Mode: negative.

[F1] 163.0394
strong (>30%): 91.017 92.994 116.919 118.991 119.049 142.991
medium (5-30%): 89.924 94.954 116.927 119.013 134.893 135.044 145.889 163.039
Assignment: Precursor loses CO2 to 119.049. The spectrum may be mixed. Elutes at 0.0 min. Collision energy 40.

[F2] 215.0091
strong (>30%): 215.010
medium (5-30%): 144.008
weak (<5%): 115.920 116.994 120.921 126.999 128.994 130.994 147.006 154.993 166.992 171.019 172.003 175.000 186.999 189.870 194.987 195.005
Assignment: Likely metal adduct ion. Estimated probability 0.53. Elutes at 1.9 min. Collision energy 40.

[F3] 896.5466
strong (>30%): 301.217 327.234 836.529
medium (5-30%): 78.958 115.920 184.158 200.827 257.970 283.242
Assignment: Composition C51H79NO10P-; not identified further. Elutes at 4.3 min. Collision energy 40.

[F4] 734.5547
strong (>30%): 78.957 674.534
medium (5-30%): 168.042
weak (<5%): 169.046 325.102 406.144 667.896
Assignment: Composition C39H78N2O8P-; not identified further. What was isolated is the M+1 isotope of that ion. Elutes at 5.5 min. Collision energy 40.

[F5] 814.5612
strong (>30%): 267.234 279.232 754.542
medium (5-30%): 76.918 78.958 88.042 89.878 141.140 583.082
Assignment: Composition C44H81NO10P-; not identified further. This scan alone may not settle the call. Elutes at 6.5 min. Collision energy 40.

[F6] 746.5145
strong (>30%): 303.232 [C20H31O2-]
medium (5-30%): 68.954 78.957 103.059 203.068 288.770 424.349 523.953 590.743 687.508 688.316 746.509 [precursor]
Assignment: Ion C43H73NO7P-, likely [M-H]- of C43H74NO7P; structure open. Estimated probability 0.72. Elutes at 7.0 min. Collision energy 40.

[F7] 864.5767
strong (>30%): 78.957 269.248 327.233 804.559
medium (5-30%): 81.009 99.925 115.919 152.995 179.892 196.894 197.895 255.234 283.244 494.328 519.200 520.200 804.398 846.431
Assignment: Composition C48H83NO10P-; not identified further. The spectrum may be mixed. Elutes at 7.1 min. Collision energy 40.

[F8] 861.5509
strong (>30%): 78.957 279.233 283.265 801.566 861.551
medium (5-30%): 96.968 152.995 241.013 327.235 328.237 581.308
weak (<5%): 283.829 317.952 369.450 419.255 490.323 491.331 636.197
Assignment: Composition C45H82O13P-; not identified further. Elutes at 7.3 min. Collision energy 40.

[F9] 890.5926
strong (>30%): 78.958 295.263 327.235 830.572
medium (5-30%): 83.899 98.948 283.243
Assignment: Composition C50H85NO10P-; not identified further. Elutes at 7.6 min. Collision energy 40.

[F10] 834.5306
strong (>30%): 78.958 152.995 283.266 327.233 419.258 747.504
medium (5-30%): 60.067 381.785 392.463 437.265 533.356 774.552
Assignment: Composition C46H77NO10P-; not identified further. Elutes at 8.0 min. Collision energy 40.

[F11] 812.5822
strong (>30%): 78.957 152.995 [C3H6O5P-] 283.264 [C18H35O2-] 303.233 [C20H31O2-] 419.258 [C28H35O3-] 725.513 [C41H74O8P- (loss of C4H9NO)] 752.563
medium (5-30%): 305.248 [C20H33O2-] 437.270 [C28H37O4-] 441.243 [C30H33O3-] 466.330 [C23H49NO6P-]
weak (<5%): 59.012 64.975 89.931 96.968 241.220 466.266 605.329
Assignment: Composition C45H83NO9P-; not identified further. Class: Glycerophospholipids. Estimated probability 0.95. The spectrum may be mixed. Elutes at 8.2 min. Collision energy 40.

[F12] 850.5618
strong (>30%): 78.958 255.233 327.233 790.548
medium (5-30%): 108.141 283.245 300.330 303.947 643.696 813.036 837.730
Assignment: Best ion formula, uncertain: C47H81NO10P-. This scan alone may not settle the call. Elutes at 8.4 min. Collision energy 40.

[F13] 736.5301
strong (>30%): 303.233 [C20H31O2-]
medium (5-30%): 59.012 78.958 100.936 163.799 243.820 343.307 450.301 478.150 736.533 [precursor]
Assignment: Best ion formula, uncertain: C42H75NO7P-. Elutes at 9.6 min. Collision energy 40.

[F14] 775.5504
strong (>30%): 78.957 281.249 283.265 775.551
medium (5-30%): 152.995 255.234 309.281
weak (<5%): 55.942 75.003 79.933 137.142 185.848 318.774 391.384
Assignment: Probably PE O-40:7, C45H78NO7P, as [M-H]-. What was isolated is the M+1 isotope of that ion. Estimated probability 0.80. Elutes at 9.8 min. Collision energy 40.

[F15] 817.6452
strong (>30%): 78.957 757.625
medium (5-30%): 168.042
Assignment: Composition C45H90N2O8P-; not identified further. Much of the strong signal is not assigned to this ion. Elutes at 13.1 min. Collision energy 40.

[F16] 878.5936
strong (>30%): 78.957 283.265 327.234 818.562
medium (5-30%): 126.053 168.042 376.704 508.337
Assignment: Composition C49H85NO10P-; not identified further. This scan alone may not settle the call. Elutes at 13.1 min. Collision energy 40.

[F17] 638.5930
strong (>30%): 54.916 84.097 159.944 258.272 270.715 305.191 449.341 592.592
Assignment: Composition C39H77N2O4-; not identified further. What was isolated is the M+1 isotope of that ion. Elutes at 13.9 min. Collision energy 40.

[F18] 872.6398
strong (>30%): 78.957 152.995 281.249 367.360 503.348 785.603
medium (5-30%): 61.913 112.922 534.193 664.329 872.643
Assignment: Best ion formula, uncertain: C48H91NO10P-. This scan alone may not settle the call. Elutes at 14.2 min. Collision energy 40.

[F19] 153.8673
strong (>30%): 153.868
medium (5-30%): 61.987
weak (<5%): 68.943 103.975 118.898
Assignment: Likely inorganic or metal-containing ion. Estimated probability 0.65. Elutes at 14.6 min. Collision energy 40.

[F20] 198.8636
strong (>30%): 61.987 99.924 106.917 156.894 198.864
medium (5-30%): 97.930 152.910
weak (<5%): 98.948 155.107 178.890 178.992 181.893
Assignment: Likely inorganic or metal-containing ion. Estimated probability 0.80. The spectrum may be mixed. Elutes at 17.3 min. Collision energy 40.

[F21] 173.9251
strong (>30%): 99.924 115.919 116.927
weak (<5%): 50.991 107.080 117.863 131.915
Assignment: Likely metal adduct ion. Estimated probability 0.86. Elutes at 19.1 min. Collision energy 40.

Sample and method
Organism or sample type: Mus musculus
Acquired on: Thermo Q Exactive Plus Orbitrap
Sample metadata: genotype: Fgf21 floxed control (wild type); method: negative ion mode, reversed phase C18; material: heart; time: 2 weeks post-surgery; treatment: transverse aortic constriction; surgery: TAC
Data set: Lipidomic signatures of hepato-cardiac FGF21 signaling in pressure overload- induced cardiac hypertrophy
